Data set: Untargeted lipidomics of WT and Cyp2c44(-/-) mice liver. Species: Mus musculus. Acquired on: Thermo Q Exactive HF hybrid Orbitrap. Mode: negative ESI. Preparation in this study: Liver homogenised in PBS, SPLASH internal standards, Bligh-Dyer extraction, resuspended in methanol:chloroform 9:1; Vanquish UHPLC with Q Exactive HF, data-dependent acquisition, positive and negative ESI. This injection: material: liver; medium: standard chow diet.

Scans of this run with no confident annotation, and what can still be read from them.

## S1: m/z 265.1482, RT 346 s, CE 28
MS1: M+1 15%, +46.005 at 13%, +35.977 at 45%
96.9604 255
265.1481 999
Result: Likely formula C12H26O4S ([M-H]-, ion C12H25O4S-). Class: Organic sulfuric acids and derivatives. Confidence 0.83.
Possible structures for C12H26O4S [M-H]- (probability): Dodecyl sulfate, CCCCCCCCCCCCOS(=O)(=O)O 30%; dodecan-5-yl hydrogen sulfate, CCCCCCCC(CCCC)OS(=O)(=O)O 4%; 2-butyloctyl hydrogen sulfate, CCCCCCC(CCCC)COS(=O)(=O)O 3%; dodecan-4-yl hydrogen sulfate, CCCCCCCCC(CCC)OS(=O)(=O)O 3%; none of these 60%

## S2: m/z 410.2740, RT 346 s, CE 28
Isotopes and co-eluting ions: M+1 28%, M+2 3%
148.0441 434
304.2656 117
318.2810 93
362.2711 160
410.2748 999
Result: Precursor loses CH4S to 362.2711. Peaks explained: 362.2711 C22H36NO3-, 318.2810 C21H36NO-, 304.2656 C20H34NO-, 148.0441 C5H10NO2S-. Likely the lipid FA 18:2 amide of methionine (C23H41NO3S, [M-H]-). Confidence 0.71.

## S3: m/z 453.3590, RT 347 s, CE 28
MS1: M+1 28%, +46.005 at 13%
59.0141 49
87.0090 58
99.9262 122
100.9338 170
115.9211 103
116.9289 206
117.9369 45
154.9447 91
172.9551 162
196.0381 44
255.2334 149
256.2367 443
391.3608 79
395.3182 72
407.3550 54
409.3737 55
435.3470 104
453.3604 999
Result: Precursor loses CH2O2 to 407.3550. Ion formula probably C27H49O5-. A better scan would help confirm this.

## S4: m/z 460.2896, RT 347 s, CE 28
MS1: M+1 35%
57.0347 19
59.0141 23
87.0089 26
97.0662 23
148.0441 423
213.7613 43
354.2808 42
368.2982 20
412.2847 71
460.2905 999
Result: Main product ions: 412.2847 C26H38NO3-, 354.2808 C24H36NO-, 148.0441 C5H10NO2S-. Likely formula C27H43NO3S ([M-H]-, ion C27H42NO3S-). Class: Carboxylic acids and derivatives. Confidence 0.80.

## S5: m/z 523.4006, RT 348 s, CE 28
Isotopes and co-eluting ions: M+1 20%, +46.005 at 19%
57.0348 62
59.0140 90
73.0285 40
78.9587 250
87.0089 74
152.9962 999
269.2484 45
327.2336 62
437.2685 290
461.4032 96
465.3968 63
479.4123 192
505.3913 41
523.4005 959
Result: Precursor loses CO2 to 479.4123. Formula candidates: C25H56N4O5P- 0.59. If right, neutral C25H57N4O5P, [M-H]-. If C25H56N4O5P-: assigned ions: 152.9962 C3H6O5P-, 78.9587 O3P-. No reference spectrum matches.

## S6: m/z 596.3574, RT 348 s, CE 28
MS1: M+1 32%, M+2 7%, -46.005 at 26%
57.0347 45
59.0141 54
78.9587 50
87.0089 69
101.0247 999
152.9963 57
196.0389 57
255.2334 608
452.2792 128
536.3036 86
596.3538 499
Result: Formula candidates: C28H55NO10P- 0.89. If C28H55NO10P-: assigned ions: 452.2792 C21H43NO7P-, 255.2334 C16H31O2-, 101.0247 C4H5O3-. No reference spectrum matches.

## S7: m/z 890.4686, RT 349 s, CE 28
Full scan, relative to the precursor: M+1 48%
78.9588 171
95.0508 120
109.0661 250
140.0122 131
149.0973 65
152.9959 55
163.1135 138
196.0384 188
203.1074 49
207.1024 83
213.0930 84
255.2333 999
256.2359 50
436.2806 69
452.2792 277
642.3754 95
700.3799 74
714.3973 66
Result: Small ions: 163.1135 C11H15O-, 109.0661 C7H9O-, 95.0508 C6H7O-. No formula scored well. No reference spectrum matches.

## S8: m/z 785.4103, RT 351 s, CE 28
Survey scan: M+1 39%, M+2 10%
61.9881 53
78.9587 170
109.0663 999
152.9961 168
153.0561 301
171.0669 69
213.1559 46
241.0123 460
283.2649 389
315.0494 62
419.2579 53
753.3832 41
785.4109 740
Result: Small ions: 153.0561 C8H9O3-, 109.0663 C7H9O-. No formula scored well. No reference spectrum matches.

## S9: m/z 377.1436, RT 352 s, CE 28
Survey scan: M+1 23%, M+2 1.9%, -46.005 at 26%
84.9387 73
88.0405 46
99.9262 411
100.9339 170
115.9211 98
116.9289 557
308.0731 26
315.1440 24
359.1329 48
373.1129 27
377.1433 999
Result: Probably not a sample metabolite as such: iron adduct ion, FeC16H32NO3Cl-. Confidence 0.59.

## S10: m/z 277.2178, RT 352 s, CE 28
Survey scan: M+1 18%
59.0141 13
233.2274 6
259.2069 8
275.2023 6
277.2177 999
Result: Precursor loses H2O to 259.2069, CO2 to 233.2274. Main product ions: 259.2069 C18H27O-, 59.0141 C2H3O2-. Likely formula C18H30O2 ([M-H]-, ion C18H29O2-). Class: Fatty Acyls. Confidence 0.98.

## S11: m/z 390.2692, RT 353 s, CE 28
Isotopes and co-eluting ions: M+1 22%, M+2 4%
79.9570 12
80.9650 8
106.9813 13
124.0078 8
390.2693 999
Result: Peaks explained: 124.0078 C2H6NO3S-, 106.9813 C2H3O3S-, 80.9650 HO3S-. [M-H]- of C20H41NO4S; a weak lead is Tau-C18:0, CCCCCCCCCCCCCCCCCC(=O)NCCS(=O)(=O)O or something close to it. Class: Fatty Acyls. Confidence 0.60.
Possible structures for C20H41NO4S [M-H]- (probability): Tau-C18:0, CCCCCCCCCCCCCCCCCC(=O)NCCS(=O)(=O)O 60%; none of these 40%

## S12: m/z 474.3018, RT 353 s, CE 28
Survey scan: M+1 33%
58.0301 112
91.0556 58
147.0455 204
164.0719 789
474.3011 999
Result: Assigned ions: 164.0719 C9H10NO2-, 147.0455 C9H7O2-, 58.0301 C2H4NO-. Likely the lipid FA 22:6 amide of phenylalanine (C31H41NO3, [M-H]-). Confidence 0.88.

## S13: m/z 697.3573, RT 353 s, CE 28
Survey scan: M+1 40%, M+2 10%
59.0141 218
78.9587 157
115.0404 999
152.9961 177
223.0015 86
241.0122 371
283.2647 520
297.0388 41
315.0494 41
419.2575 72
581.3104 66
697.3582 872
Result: Peaks explained: 283.2647 C18H35O2-, 115.0404 C5H7O3-. Tentatively the lipid PI 23:1;O (C32H59O14P, [M-H]-). Confidence 0.89.

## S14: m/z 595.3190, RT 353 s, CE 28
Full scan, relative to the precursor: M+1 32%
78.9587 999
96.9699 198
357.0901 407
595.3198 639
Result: Main product ions: 357.0901 C11H22N2O7PS-, 96.9699 H2O4P-, 78.9587 O3P-. [M-H]- of C27H53N2O8PS; a weak lead is hexadecanoyl-4'-phosphopantetheine, CCCCCCCCCCCCCCCC(=O)SCCNC(=O)CCNC(=O)C(O)C(C)(C)COP(=O)(O)O or something close to it. Confidence 0.53.
Possible structures for C27H53N2O8PS [M-H]- (probability): hexadecanoyl-4'-phosphopantetheine, CCCCCCCCCCCCCCCC(=O)SCCNC(=O)CCNC(=O)C(O)C(C)(C)COP(=O)(O)O 53%; none of these 47%

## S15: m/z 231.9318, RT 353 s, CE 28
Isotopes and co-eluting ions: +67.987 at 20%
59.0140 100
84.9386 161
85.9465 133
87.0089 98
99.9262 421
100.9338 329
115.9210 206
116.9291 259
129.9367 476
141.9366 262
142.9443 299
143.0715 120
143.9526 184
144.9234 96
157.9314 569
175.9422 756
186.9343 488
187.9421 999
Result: Reads as inorganic or metal-containing ion. Confidence 0.80.
